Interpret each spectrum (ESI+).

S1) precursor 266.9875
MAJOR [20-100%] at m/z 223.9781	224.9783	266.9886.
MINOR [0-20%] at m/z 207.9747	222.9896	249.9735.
Likely inorganic or metal-containing ion. Retention 67.8 min.

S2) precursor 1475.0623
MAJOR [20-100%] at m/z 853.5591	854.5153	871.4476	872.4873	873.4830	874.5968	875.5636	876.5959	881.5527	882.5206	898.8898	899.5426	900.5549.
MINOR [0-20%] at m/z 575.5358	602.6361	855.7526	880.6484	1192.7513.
Tentative composition C81H154NO17P2+. A better scan would help confirm this. Some main peaks are unassigned, so the spectrum may be mixed. Retention 67.9 min.

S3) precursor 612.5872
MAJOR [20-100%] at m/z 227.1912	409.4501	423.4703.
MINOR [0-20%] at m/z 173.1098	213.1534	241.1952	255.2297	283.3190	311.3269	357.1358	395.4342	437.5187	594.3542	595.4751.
The ion is C38H78NO4+. A better scan would help confirm this. Some main peaks are unassigned, so the spectrum may be mixed. Retention 68.0 min.

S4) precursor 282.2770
MAJOR [20-100%] at m/z 247.2413 [C18H31+ (H2O + NH3 lost)]	265.2519 [C18H33O+ (NH3 lost)]	282.2783 [precursor].
MINOR [0-20%] at m/z 95.0850 [C7H11+]	97.1006 [C7H13+]	100.0751 [C5H10NO+]	109.1008 [C8H13+]	111.0800 [C7H11O+]	111.1163 [C8H15+]	114.0909 [C6H12NO+]	121.1008 [C9H13+]	128.1066 [C7H14NO+]	135.1164 [C10H15+]	139.1114 [C9H15O+]	142.1222 [C8H16NO+]	149.1321 [C11H17+]	156.1380 [C9H18NO+]	163.1478.
Tentatively the lipid FA 18:1 amide (C18H35NO, [M+H]+). Retention 68.1 min.

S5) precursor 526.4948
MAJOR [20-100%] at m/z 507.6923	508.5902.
Likely inorganic or metal-containing ion. A better scan would help confirm this. Retention 68.1 min.

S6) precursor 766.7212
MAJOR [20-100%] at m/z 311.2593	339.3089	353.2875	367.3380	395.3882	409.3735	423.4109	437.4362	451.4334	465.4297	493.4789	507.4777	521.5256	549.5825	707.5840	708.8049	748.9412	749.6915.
Tentative composition C48H96NO5+. A better scan would help confirm this. Retention 68.2 min.

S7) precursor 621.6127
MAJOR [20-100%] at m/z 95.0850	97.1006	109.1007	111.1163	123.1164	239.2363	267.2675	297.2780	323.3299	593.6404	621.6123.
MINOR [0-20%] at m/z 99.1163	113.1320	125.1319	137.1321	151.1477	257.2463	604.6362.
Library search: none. Ranked ion formulas (unconfirmed): C41H81O3+ (score 0.76, explains 90%). The first would be C41H80O3 as [M+H]+. If C41H81O3+: peaks explained: 323.3299 C22H43O+, 297.2780 C19H37O2+, 267.2675 C18H35O+, 257.2463 C16H33O2+, 239.2363 C16H31O+, 151.1477 C11H19+, 137.1321 C10H17+, 125.1319 C9H17+, 123.1164 C9H15+, 113.1320 C8H17+, 111.1163 C8H15+, 109.1007 C8H13+, 99.1163 C7H15+, 97.1006 C7H13+, 95.0850 C7H11+. Retention 68.2 min.

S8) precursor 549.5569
MAJOR [20-100%] at m/z 495.5121 [C33H67O2+ (C4H6 lost)]	549.5615 [precursor].
MINOR [0-20%] at m/z 95.0850 [C7H11+]	97.1006 [C7H13+]	109.1008 [C8H13+]	111.1165 [C8H15+]	123.1163 [C9H15+]	125.0958	125.1322 [C9H17+]	135.1165 [C10H15+]	139.1111 [C9H15O+]	149.1320 [C11H17+]	153.1272 [C10H17O+]	163.1474 [C12H19+]	167.1427 [C11H19O+]	298.3096	475.4806	477.5000 [C33H65O+ (C4H8O lost)].
Tentative composition C37H73O2+. Retention 68.3 min.

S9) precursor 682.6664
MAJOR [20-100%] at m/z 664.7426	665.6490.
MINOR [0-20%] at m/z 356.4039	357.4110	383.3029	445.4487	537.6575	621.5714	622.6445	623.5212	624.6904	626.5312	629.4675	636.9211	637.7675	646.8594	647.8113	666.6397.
Tentative composition C43H88NO4+. Retention 68.3 min.

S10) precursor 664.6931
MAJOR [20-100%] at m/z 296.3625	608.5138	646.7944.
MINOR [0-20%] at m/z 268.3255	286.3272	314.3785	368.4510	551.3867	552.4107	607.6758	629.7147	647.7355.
The ion is C44H90NO2+. A better scan would help confirm this. Some main peaks are unassigned, so the spectrum may be mixed. Retention 68.3 min.

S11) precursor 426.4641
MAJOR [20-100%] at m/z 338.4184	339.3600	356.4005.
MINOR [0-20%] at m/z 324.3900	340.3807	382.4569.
The ion is C28H60NO+. A better scan would help confirm this. Retention 68.4 min.

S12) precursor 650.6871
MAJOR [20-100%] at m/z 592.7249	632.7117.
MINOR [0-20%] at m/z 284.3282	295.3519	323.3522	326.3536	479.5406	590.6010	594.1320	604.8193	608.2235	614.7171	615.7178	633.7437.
Likely inorganic or metal-containing ion. Retention 68.4 min.

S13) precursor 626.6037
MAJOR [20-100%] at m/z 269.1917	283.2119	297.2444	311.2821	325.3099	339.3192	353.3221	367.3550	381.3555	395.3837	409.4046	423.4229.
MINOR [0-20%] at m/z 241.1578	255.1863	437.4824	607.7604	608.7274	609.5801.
Tentative composition C39H80NO4+. Retention 68.5 min.

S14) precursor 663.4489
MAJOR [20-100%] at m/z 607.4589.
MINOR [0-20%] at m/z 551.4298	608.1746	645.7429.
The ion is C42H64O4P+. A better scan would help confirm this. Retention 68.5 min.

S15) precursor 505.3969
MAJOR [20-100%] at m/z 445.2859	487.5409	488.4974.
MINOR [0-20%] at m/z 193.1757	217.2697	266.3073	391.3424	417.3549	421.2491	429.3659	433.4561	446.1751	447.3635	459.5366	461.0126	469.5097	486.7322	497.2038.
Tentative composition C30H53N2O4+. A better scan would help confirm this. Some main peaks are unassigned, so the spectrum may be mixed. Retention 68.6 min.

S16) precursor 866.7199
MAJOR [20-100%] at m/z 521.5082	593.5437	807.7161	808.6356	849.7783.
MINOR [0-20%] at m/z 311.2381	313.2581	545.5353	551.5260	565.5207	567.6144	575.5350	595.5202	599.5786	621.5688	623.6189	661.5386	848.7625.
The ion is C55H96NO6+. A better scan would help confirm this. Retention 68.6 min.

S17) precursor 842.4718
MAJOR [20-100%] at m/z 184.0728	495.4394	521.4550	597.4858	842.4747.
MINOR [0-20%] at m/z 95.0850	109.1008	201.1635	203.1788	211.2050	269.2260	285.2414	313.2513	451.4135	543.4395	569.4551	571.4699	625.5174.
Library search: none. No confident formula. Low-mass fragments fit 109.1008 C8H13+, 95.0850 C7H11+. Retention 68.7 min.

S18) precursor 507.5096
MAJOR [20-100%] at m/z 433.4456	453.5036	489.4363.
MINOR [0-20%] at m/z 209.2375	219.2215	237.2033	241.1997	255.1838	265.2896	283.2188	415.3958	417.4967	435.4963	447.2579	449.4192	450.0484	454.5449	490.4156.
Tentative composition C34H67O2+. Retention 68.8 min.

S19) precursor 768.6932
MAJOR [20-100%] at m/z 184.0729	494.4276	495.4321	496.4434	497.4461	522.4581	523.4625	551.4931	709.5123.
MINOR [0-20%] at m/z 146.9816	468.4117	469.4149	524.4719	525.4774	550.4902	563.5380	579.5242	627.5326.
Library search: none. No confident formula. Retention 68.8 min.

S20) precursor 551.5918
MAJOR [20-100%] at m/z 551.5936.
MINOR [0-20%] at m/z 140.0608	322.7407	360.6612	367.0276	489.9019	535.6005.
Likely inorganic or metal-containing ion. Retention 68.8 min.

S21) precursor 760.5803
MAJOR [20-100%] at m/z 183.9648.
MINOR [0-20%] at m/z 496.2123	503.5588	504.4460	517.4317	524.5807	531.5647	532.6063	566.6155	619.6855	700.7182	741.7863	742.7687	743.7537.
Tentative composition C42H83NO8P+. A better scan would help confirm this. Retention 68.9 min.

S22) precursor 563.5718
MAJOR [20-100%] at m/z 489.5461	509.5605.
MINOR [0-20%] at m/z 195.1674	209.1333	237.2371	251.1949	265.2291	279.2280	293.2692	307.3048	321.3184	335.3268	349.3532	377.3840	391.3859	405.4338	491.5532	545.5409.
Likely inorganic or metal-containing ion. A better scan would help confirm this. Retention 68.9 min.

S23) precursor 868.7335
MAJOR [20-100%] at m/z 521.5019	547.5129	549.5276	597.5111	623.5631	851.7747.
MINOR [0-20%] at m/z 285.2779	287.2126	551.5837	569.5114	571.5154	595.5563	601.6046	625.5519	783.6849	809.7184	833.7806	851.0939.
Tentative composition C55H98NO6+. Retention 68.9 min.

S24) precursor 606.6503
MAJOR [20-100%] at m/z 284.2940 [C18H38NO+]	606.6530 [precursor].
MINOR [0-20%] at m/z 95.0851	97.1007	228.2317 [C14H30NO+]	256.2629 [C16H34NO+]	267.2682	298.3095 [C19H40NO+]	300.3255 [C19H42NO+]	312.3252 [C20H42NO+]	326.3406 [C21H44NO+]	340.3565 [C22H46NO+]	354.3715	356.3879 [C23H50NO+]	368.3874 [C24H50NO+]	396.4190 [C26H54NO+].
Tentative composition C41H84NO+. Retention 69.0 min.
Ranked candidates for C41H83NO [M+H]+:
  0.07 CCCCCCCCCCCCCCCCCCCCCC(=O)NCCCCCCCCCCCCCCCCCCC (in silico)
  0.05 CCCCCCCCCCCCCCCCCCCCCCCNC(=O)CCCCCCCCCCCCCCCCC (in silico)
  0.88 none of these

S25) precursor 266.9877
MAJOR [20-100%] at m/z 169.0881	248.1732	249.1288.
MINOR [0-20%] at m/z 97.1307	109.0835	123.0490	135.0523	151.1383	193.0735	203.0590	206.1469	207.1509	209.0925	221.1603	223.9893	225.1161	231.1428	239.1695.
Likely inorganic or metal-containing ion. A better scan would help confirm this. Retention 69.0 min.

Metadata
Organism or sample type: Homo sapiens
Acquired on: LTQ Orbitrap Velos
Preparation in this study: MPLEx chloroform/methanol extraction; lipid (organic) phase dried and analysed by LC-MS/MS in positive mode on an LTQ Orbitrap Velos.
Method: lipidomics, positive mode
Treatment: MERS-CoV delta16 mutant infection
Material: Calu-3 2B4 cells
Time: 24 hours
Dataset: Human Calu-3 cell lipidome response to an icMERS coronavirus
